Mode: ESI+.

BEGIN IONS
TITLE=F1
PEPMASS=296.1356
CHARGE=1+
164.094 999 C7H10N5+
296.136 208 C12H18N5O4+ precursor
183.075 144 C6H9N5O2+•
232.929 102
86.097 98 C5H12N+
165.097 93
122.072 76 C6H8N3+
250.939 59
84.081 38
120.081 33
70.066 30
72.081 30
85.029 28
130.087 25
110.072 24
129.103 24
147.113 24
204.934 23
84.960 22
END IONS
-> [M+H]+ of C12H17N5O4; a weak lead is N6,N6-Dimethyladenosine, CN(C)c1ncnc2c1ncn2C1OC(CO)C(O)C1O or something close to it. Class: Purine nucleosides. Confidence 0.53. RT = 1.0 min.
Possible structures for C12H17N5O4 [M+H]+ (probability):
  N6,N6-Dimethyladenosine, CN(C)c1ncnc2c1ncn2C1OC(CO)C(O)C1O 37%
  n6-ethyladenosine, CCNc1ncnc2c1ncn2C1OC(CO)C(O)C1O 11%
  not listed 52%

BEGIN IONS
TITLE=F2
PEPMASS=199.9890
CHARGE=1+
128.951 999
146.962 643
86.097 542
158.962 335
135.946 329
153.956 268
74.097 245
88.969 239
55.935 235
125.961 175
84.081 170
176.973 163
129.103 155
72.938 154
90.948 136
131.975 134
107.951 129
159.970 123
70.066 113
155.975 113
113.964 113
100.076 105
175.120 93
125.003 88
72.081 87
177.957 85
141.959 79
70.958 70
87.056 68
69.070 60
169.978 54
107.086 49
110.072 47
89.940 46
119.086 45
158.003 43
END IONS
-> Reads as inorganic or metal-containing ion. Confidence 0.80. RT = 1.1 min

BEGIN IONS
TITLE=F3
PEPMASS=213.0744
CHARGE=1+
72.081 999 C4H10N+
86.097 988 C5H12N+
84.960 919
141.001 905
116.071 669 C5H10NO2+ loss of CH4KN3
70.066 650 C4H8N+
158.027 473
149.941 468
143.997 398
88.076 383 C4H10NO+
213.074 374 C6H14KN4O2+ precursor
172.952 297
110.072 266 C5H8N3+
84.045 239 C4H6NO+
95.049 225
137.061 223
172.978 222
125.987 200
84.081 197 C5H10N+
102.055 197 C4H8NO2+
155.071 193
57.070 191 C4H9+
131.930 184
53.039 178 C4H5+
69.070 163
190.964 152
102.971 151 C3KN2+
153.055 147 C4H10KN4+ loss of C2H4O2
95.086 144
169.062 144
129.103 143 C6H13N2O+ loss of HKN2O
151.076 114
195.969 73
154.942 71
55.055 67 C4H7+
169.097 66
END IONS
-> Tentative composition C6H14KN4O2+. This spectrum alone may not be enough to confirm it. Confidence 0.70. RT = 1.1 min.
Possible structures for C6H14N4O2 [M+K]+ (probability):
  Arginine, NC(N)=NCCCC(N)C(=O)O 21%
  not listed 79%

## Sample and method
Organism: Mus musculus
Mass spectrometer: Q Exactive
Material: feces
Title: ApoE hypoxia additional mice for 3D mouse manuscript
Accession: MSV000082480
